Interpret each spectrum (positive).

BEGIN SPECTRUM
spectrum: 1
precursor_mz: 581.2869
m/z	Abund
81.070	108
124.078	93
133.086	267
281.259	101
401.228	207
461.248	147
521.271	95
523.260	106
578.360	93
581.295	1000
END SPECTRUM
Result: Low-mass fragments fit 133.086 C6H13O3+, 81.070 C6H9+. Commonly read as 133.086 (polyethylene glycol unit), though other structures fit. Elutes at 5.8 min.

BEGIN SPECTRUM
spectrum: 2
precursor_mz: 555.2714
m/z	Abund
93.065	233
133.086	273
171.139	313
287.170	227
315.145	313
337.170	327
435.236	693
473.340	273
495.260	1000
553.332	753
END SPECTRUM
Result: Low-mass fragments fit 133.086 C6H13O3+. Commonly read as 133.086 (polyethylene glycol unit), though other structures fit. Elutes at 5.8 min.

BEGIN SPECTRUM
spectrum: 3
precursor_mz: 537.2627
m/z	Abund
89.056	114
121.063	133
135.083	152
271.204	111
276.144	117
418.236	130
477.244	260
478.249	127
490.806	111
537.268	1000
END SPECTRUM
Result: Not annotated. Elutes at 5.8 min.

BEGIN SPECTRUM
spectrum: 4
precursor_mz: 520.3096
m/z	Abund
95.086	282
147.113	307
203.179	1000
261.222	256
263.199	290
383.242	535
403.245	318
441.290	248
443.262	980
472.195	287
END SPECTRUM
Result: Ion formula C25H46NO10+; adduct and structure open. A better scan would help confirm this. Elutes at 5.9 min.
Peak formulas, by exact mass: 95.086: C7H11+; 203.179: C15H23+; 261.222: C18H29O+; 263.199: C17H27O2+; 383.242: C21H35O6+; 403.245: C24H35O5+; 443.262: C23H39O8+

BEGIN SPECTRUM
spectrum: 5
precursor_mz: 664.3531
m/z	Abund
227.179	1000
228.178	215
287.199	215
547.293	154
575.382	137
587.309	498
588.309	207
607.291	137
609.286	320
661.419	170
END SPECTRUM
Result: Best ion formula, uncertain: C31H54NO14+. This ion alone may not settle the call. Elutes at 5.8 min.
Peak formulas, by exact mass: 227.179: C17H23+; 287.199: C19H27O2+; 547.293: C23H47O14+; 607.291: C28H47O14+

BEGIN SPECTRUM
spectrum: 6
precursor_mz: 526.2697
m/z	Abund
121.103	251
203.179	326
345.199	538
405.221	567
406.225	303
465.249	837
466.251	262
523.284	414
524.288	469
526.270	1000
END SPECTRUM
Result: Unknown. Elutes at 5.9 min.

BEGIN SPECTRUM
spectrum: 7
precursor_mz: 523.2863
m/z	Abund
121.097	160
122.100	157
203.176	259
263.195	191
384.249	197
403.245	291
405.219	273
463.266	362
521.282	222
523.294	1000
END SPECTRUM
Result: Losses from the precursor: C2H4O2 to 463.266. Elutes at 5.8 min.

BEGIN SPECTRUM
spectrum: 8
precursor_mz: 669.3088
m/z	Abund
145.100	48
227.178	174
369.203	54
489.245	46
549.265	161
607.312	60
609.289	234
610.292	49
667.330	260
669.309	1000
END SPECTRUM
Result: Best ion formula, uncertain: C31H50NaO14+. Elutes at 5.8 min.
Peak formulas, by exact mass: 145.100: C11H13+; 227.178: C17H23+; 369.203: C21H30NaO4+; 489.245: C25H38NaO8+; 549.265: C27H42NaO10+; 669.309: C31H50NaO14+ precursor

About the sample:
Species: Homo sapiens
Acquired on: maXis impact HD
Sample: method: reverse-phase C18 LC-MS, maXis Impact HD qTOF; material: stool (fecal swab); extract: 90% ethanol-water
Project: American Gut Phase 1 - Metabolomics
Tags: human, stool, fecal, metabolome
